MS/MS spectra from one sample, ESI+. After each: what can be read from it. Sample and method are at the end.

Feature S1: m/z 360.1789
105.0342:0.180 C7H5O+
163.0751:1.000 C10H11O2+ loss of C10H15NO3
343.1537:0.223 C20H23O5+ loss of NH3
360.1797:0.070 C20H26NO5+ precursor
Best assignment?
[M+NH4]+ of C20H22O5; a weak lead is Di(propylene glycol) dibenzoate, CC(COCC(C)OC(=O)c1ccccc1)OC(=O)c1ccccc1 or something close to it. Eluted at 0.9 min.
Structure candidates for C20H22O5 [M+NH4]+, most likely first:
0.40 Di(propylene glycol) dibenzoate, CC(COCC(C)OC(=O)c1ccccc1)OC(=O)c1ccccc1
0.08 3-(3-benzoyloxypropoxy)propyl benzoate, O=C(OCCCOCCCOC(=O)c1ccccc1)c1ccccc1
0.04 2-(2-benzoyloxypropoxy)propyl benzoate, CC(COC(=O)c1ccccc1)OCC(C)OC(=O)c1ccccc1
0.03 2-(1-benzoyloxypropan-2-yloxy)propyl benzoate, CC(COC(=O)c1ccccc1)OC(C)COC(=O)c1ccccc1
0.45 none of these

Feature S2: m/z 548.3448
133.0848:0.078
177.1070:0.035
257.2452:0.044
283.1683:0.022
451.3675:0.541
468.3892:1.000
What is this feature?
Tentative composition C24H54NO10S+. Eluted at 1.0 min.

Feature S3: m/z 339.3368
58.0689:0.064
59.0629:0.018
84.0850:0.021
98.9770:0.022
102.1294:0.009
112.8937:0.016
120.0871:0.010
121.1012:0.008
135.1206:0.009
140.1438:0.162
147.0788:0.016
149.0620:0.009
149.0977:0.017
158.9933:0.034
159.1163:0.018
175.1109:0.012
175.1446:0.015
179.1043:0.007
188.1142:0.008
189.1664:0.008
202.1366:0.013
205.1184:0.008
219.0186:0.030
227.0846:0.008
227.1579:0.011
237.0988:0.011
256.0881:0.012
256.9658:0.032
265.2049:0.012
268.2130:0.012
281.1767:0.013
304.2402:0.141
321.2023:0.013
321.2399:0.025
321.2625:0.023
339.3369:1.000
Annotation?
By mass alone: 140.1438 C9H18N+, 121.1012 C9H13+. No confident formula. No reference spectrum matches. Eluted at 0.9 min.

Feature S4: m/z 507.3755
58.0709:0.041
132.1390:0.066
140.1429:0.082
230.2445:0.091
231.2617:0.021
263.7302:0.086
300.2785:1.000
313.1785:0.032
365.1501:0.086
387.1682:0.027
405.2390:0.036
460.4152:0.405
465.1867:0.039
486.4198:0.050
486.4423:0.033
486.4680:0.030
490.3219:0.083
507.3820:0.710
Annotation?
By mass alone: 140.1429 C9H18N+, 132.1390 C7H18NO+. No confident formula. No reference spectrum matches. Eluted at 0.9 min.

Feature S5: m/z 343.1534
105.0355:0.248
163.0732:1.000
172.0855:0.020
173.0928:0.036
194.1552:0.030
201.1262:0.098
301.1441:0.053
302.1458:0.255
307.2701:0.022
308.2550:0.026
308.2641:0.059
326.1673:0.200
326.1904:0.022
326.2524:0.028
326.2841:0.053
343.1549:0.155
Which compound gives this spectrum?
Ion formula C20H23O5+; adduct and structure open. This scan alone may not settle the call. Much of the strong signal is not assigned to this ion. Eluted at 1.0 min.

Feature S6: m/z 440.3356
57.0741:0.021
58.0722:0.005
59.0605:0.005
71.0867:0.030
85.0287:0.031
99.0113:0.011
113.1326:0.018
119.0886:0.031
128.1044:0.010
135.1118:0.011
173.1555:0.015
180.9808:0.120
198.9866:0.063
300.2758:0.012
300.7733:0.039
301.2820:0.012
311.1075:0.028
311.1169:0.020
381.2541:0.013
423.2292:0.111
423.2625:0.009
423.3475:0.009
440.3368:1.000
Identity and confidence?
By mass alone: 135.1118 C5H15N2O2+, 113.1326 C8H17+, 85.0287 C4H5O2+. No confident formula. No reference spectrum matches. Eluted at 1.0 min.

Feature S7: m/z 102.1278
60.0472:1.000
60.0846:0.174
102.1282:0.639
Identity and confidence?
Tentative composition C6H16N+. Eluted at 1.0 min.

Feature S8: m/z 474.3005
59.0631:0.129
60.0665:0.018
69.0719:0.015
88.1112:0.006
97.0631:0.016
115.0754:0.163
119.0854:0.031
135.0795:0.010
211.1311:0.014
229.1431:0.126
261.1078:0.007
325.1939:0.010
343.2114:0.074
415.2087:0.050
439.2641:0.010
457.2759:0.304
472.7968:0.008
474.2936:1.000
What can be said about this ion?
Precursor loses NH3 to 457.2759. By mass alone: 119.0854 C9H11+. No confident formula. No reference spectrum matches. Eluted at 0.8 min.

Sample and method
Source: Mus musculus
Run details: treatment: high-fat diet plus streptozotocin; strain: C57BL/6; material: dorsal root ganglia; time: 16 weeks of age
Dataset: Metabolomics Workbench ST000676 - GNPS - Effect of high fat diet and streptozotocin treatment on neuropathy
